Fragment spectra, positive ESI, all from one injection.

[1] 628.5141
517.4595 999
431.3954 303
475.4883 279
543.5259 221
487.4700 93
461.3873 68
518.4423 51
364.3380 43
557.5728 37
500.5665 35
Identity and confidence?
Reads as inorganic or metal-containing ion. A better scan would help confirm this. Retention 35.1 min.

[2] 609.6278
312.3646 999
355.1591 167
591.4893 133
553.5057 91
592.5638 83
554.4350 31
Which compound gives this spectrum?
Reads as siloxane background ion. A better scan would help confirm this. Retention 35.2 min.

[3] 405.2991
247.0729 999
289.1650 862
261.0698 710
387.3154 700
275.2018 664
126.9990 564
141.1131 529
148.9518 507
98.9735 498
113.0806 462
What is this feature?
Best ion formula, uncertain: C25H41O4+. A better scan would help confirm this. Much of the strong signal is not assigned to this ion. Retention 35.4 min.

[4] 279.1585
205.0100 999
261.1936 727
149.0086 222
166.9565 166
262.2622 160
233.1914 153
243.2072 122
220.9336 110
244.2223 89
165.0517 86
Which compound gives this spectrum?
Best ion formula, uncertain: C16H23O4+. A better scan would help confirm this. Much of the strong signal is not assigned to this ion. Retention 35.5 min.

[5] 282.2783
282.2794 999 C18H36NO+ precursor
247.2424 354 C18H31+
265.2529 326 C18H33O+
97.1011 128 C7H13+
135.1170 116 C10H15+
114.0914 107 C6H12NO+
149.1327 102 C11H17+
111.1168 97 C8H15+
128.1071 89 C7H14NO+
95.0854 84 C7H11+
Identity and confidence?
A weak lead: FA 18:1 amide, C18H35NO, [M+H]+. Retention 35.5 min.

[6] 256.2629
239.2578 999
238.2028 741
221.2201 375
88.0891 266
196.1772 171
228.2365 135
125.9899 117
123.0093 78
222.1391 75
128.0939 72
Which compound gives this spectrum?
Best ion formula, uncertain: C16H34NO+. A better scan would help confirm this. Much of the strong signal is not assigned to this ion. Retention 35.5 min.

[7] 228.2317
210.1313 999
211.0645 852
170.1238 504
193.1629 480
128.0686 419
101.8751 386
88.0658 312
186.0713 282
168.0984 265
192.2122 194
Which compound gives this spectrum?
Best ion formula, uncertain: C14H30NO+. A better scan would help confirm this. Much of the strong signal is not assigned to this ion. Retention 35.6 min.

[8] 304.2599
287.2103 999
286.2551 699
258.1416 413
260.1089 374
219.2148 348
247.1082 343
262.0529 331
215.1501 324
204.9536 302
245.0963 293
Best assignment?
The ion is C18H35NNaO+. This ion alone may not settle the call. Much of the strong signal is not assigned to this ion. Retention 35.7 min.

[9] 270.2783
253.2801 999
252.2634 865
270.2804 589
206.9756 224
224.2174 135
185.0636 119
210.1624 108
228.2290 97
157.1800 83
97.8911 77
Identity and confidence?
Best ion formula, uncertain: C17H36NO+. Much of the strong signal is not assigned to this ion. Retention 35.7 min.

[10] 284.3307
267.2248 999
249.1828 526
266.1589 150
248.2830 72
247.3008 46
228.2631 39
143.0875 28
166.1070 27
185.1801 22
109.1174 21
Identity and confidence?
Best ion formula, uncertain: C19H42N+. Much of the strong signal is not assigned to this ion. Retention 35.8 min.

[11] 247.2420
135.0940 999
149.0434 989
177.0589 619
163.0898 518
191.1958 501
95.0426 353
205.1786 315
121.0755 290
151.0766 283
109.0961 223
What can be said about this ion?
The ion is C18H31+. A better scan would help confirm this. Much of the strong signal is not assigned to this ion. Retention 35.9 min.

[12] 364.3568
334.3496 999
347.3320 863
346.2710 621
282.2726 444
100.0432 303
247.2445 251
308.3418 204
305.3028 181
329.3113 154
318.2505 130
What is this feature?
Best ion formula, uncertain: C24H46NO+. A better scan would help confirm this. Retention 35.9 min.

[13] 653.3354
447.1697 999 C20H33O7P2+
353.1879 658 C19H30O4P+
391.1071 555 C16H25O7P2+
653.3370 552 C34H55O8P2+ precursor
117.0100 403
245.0939 381 C11H18O4P+
383.1983 329 C20H32O5P+
323.1772 238 C18H28O3P+
417.1596 224 C19H31O6P2+
401.2087 180
Identity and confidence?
Best ion formula, uncertain: C34H55O8P2+. Retention 36.0 min.

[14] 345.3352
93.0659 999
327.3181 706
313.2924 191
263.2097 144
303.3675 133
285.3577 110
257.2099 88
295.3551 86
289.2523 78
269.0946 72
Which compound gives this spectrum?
Best ion formula, uncertain: C21H45O3+. A better scan would help confirm this. Much of the strong signal is not assigned to this ion. Retention 36.1 min.

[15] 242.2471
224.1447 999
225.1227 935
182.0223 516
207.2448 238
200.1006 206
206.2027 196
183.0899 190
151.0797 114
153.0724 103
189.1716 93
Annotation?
Best ion formula, uncertain: C15H32NO+. A better scan would help confirm this. Much of the strong signal is not assigned to this ion. Retention 36.1 min.

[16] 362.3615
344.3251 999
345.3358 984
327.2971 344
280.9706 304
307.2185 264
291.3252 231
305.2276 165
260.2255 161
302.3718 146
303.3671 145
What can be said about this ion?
Best ion formula, uncertain: C21H48NO3+. Retention 36.3 min.

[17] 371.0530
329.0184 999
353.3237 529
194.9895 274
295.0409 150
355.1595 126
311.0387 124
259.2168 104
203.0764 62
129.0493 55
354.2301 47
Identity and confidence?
Reads as metal adduct ion. A better scan would help confirm this. Retention 36.3 min.

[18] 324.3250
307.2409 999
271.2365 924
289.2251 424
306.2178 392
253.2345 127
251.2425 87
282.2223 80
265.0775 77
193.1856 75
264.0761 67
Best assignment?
The ion is C21H42NO+. A better scan would help confirm this. Much of the strong signal is not assigned to this ion. Retention 36.3 min.

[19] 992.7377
627.4970 999 C40H67O5+
645.5333 904 C40H71NO5+•
277.2386 543 C15H33O4+
295.1291 446
351.1978 353 C26H25N+•
535.3996 258
515.4191 245
663.5928 234 C42H79O5+
533.4520 227
333.2242 218
Annotation?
Best ion formula, uncertain: C57H102NO12+. A better scan would help confirm this. Retention 36.4 min.

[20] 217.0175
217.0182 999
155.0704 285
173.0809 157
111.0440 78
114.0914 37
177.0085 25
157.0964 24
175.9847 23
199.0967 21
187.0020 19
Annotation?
By mass alone: 111.0440 C6H7O2+. No confident formula. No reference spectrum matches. Retention 36.4 min.

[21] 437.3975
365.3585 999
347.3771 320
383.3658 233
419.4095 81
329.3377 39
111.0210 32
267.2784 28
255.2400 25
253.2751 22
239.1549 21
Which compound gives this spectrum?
Best ion formula, uncertain: C28H53O3+. A better scan would help confirm this. Much of the strong signal is not assigned to this ion. Retention 36.4 min.

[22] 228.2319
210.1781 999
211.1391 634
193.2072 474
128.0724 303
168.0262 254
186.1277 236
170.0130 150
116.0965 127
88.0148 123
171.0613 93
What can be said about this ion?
Best ion formula, uncertain: C14H30NO+. A better scan would help confirm this. Much of the strong signal is not assigned to this ion. Retention 36.5 min.

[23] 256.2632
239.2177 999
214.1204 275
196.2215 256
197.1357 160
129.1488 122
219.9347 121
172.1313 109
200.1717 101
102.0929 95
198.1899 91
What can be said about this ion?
Best ion formula, uncertain: C16H34NO+. A better scan would help confirm this. Much of the strong signal is not assigned to this ion. Retention 36.6 min.

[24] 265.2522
265.2523 999 C18H33O+ precursor
222.9767 233
223.9783 190
247.2421 180 C18H31+
97.1010 116 C7H13+
135.1167 87 C10H15+
95.0853 84 C7H11+
149.1327 68 C11H17+
111.1167 67 C8H15+
109.1010 66 C8H13+
Which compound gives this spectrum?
The ion is C18H33O+. Class: Fatty Acyls. Retention 36.6 min.

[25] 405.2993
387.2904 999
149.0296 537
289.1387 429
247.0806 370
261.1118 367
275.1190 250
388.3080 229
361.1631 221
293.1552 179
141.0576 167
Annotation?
Best ion formula, uncertain: C25H41O4+. Much of the strong signal is not assigned to this ion. Retention 36.6 min.

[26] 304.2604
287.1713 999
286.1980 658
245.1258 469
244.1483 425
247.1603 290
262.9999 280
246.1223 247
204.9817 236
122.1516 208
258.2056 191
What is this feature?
Best ion formula, uncertain: C18H35NNaO+. This ion alone may not settle the call. Much of the strong signal is not assigned to this ion. Retention 36.7 min.

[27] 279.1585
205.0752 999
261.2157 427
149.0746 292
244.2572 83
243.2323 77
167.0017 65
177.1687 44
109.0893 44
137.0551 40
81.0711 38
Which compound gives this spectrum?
The ion is C16H23O4+. A better scan would help confirm this. Much of the strong signal is not assigned to this ion. Retention 36.8 min.

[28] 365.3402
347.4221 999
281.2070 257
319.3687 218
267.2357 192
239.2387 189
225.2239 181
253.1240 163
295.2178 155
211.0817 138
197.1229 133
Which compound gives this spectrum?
The ion is C24H45O2+. A better scan would help confirm this. Much of the strong signal is not assigned to this ion. Retention 36.8 min.

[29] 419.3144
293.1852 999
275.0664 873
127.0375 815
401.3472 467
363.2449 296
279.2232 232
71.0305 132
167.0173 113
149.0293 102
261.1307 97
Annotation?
The ion is C26H43O4+. A better scan would help confirm this. Much of the strong signal is not assigned to this ion. Retention 36.9 min.

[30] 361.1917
361.1926 999 C21H30O3P+ precursor
305.1300 847 C17H22O3P+
249.0676 233 C13H14O3P+
Which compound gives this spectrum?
Best ion formula, uncertain: C21H30O3P+. Class: Benzene and substituted derivatives. Retention 37.1 min.
Possible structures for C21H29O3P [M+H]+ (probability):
  CC(C)(C)c1ccc(OP(C)(=O)Oc2ccc(C(C)(C)C)cc2)cc1: 0.19
  CC(C)(C)c1ccccc1OP(C)(=O)Oc1ccccc1C(C)(C)C (in silico): 0.03
  none of these: 0.78

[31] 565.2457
509.1854 999 C25H35O7P2+
223.0520 635 C11H12O3P+
453.1228 566 C21H27O7P2+
279.1145 541 C15H20O3P+
271.2060 314 C19H27O+
565.2483 269 C29H43O7P2+ precursor
215.1433 261 C15H19O+
335.1773 170 C19H28O3P+
397.0605 115 C17H19O7P2+
159.0806 86 C11H11O+
What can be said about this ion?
Best ion formula, uncertain: C29H43O7P2+. Retention 37.1 min.

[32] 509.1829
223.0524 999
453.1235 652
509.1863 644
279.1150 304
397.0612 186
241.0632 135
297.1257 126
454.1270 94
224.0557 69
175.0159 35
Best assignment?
Reads as metal adduct ion. Retention 37.1 min.

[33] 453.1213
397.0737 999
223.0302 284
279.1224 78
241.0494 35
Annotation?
Tentative formulas, best first: C16H22N4NaO10+ 0.11. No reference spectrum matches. Retention 37.4 min.

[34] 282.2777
282.2793 999 C18H36NO+ precursor
247.2423 358 C18H31+
265.2529 327 C18H33O+
97.1010 135 C7H13+
135.1170 119 C10H15+
114.0914 110 C6H12NO+
149.1327 107 C11H17+
111.1168 104 C8H15+
95.0854 88 C7H11+
128.1071 88 C7H14NO+
Which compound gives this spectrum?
A weak lead: FA 18:1 amide, C18H35NO, [M+H]+. Retention 37.6 min.

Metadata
Source: Homo sapiens
Acquired on: LTQ Orbitrap Velos
Sample metadata: method: lipidomics, positive mode; material: Calu-3 2B4 cells; treatment: mock infection; time: 7 hours
Dataset: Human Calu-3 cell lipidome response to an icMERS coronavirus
